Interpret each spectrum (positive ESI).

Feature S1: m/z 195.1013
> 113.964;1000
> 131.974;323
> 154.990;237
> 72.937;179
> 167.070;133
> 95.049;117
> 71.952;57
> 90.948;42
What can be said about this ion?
C11H15O3+; most likely C11H14O3 as [M+H]+. No structure assigned. Much of the strong signal is not assigned to this ion. It comes off at 336 s.

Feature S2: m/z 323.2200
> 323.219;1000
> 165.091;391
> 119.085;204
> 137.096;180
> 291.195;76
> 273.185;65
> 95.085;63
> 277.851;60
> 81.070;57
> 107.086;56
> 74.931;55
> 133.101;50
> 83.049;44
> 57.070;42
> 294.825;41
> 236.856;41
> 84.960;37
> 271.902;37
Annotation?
Fragments with one fitting formula: 165.091 C10H13O2+, 137.096 C9H13O+, 133.101 C10H13+, 119.085 C9H11+, 107.086 C8H11+, 95.085 C7H11+, 83.049 C5H7O+, 81.070 C6H9+, 57.070 C4H9+. No formula scored well. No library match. It comes off at 332 s.

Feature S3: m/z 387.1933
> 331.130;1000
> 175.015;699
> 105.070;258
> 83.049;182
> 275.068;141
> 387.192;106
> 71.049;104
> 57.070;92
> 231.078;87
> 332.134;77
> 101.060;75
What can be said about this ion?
Losses from the precursor: C4H8 to 331.130. Fragments with one fitting formula: 105.070 C8H9+, 101.060 C5H9O2+, 83.049 C5H7O+, 71.049 C4H7O+, 57.070 C4H9+. No formula scored well. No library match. It comes off at 330 s.

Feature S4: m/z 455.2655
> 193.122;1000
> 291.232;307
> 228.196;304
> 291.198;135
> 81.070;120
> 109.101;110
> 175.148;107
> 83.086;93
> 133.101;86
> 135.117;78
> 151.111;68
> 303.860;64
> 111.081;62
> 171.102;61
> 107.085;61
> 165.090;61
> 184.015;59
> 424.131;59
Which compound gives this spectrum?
Fragments with one fitting formula: 171.102 C9H15O3+, 151.111 C10H15O+, 135.117 C10H15+, 133.101 C10H13+, 109.101 C8H13+, 107.085 C8H11+, 83.086 C6H11+, 81.070 C6H9+. Tentative formulas, best first: C25H35N4O4+ 0.20. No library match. It comes off at 333 s.

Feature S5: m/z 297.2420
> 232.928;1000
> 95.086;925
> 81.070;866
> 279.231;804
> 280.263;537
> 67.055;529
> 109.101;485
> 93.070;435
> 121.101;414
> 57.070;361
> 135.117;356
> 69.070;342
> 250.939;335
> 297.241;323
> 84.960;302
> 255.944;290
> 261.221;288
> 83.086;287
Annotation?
Composition C18H33O3+; not identified further. It comes off at 331 s.
Peaks:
297.241: precursor
279.231: C18H31O2+ (H2O lost)
261.221: C18H29O+ (2 H2O lost)
135.117: C10H15+
121.101: C9H13+
109.101: C8H13+
95.086: C7H11+
93.070: C7H9+
83.086: C6H11+
81.070: C6H9+
69.070: C5H9+
67.055: C5H7+
57.070: C4H9+

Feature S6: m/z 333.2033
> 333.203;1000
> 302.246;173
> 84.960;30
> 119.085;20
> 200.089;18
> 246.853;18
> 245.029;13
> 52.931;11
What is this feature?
Composition C18H30NaO4+; not identified further. Another ion of the same compound would help confirm this. It comes off at 334 s.

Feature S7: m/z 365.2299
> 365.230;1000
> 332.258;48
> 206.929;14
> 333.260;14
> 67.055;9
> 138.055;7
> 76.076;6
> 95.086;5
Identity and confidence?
Ion formula probably C19H34NaO5+. Another ion of the same compound would help confirm this. It comes off at 328 s.

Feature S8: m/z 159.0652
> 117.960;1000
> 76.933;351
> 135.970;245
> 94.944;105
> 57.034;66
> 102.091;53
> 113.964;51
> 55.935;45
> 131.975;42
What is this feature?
Ion formula probably C7H11O4+. This scan alone may not settle the call. Much of the strong signal is not assigned to this ion. It comes off at 328 s.

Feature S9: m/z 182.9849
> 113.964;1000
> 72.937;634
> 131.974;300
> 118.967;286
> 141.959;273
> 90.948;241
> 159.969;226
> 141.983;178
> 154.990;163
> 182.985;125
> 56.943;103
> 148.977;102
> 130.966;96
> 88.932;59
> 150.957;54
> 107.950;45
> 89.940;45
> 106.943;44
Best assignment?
Reads as inorganic or metal-containing ion. It comes off at 336 s.

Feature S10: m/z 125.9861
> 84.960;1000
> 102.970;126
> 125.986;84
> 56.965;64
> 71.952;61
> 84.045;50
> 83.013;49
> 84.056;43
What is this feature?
Likely calcium adduct ion: CaC3H4NO2+. It comes off at 330 s.

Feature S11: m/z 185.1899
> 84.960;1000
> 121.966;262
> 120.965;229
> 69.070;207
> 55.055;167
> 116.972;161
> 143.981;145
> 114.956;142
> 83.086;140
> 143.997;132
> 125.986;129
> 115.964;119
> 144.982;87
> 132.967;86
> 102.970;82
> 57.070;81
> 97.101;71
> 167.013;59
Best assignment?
Ion formula probably C12H25O+. Much of the strong signal is not assigned to this ion. It comes off at 328 s.

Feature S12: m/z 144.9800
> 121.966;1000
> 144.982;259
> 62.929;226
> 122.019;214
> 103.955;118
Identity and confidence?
Reads as inorganic or metal-containing ion. It comes off at 329 s.

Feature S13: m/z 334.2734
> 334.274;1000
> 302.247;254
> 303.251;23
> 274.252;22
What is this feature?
C21H36NO2+; most likely C21H35NO2 as [M+H]+. No structure assigned. It comes off at 336 s.
Peaks:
334.274: precursor
302.247: C20H32NO+ (CH4O lost)
274.252: C19H32N+ (C2H4O2 lost)

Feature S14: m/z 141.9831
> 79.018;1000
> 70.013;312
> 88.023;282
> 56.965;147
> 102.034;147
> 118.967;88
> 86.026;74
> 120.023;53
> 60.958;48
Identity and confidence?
Fragments with one fitting formula: 79.018 C5H3O+. No formula scored well. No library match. It comes off at 337 s.

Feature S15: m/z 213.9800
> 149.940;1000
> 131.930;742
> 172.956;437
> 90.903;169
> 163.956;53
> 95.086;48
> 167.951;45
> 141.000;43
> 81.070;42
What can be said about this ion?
Reads as inorganic or metal-containing ion. It comes off at 328 s.

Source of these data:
Source: Mus musculus
Acquired on: Q Exactive
Preparation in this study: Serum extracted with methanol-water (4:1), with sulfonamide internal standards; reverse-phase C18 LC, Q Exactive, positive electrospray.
Sample: extract: methanol-water (4:1); method: C18 reverse phase, positive mode, Q Exactive; treatment: sleep deprivation; strain: C57BL/6N; material: serum
Data set: ONR Primary - plasma
Accession: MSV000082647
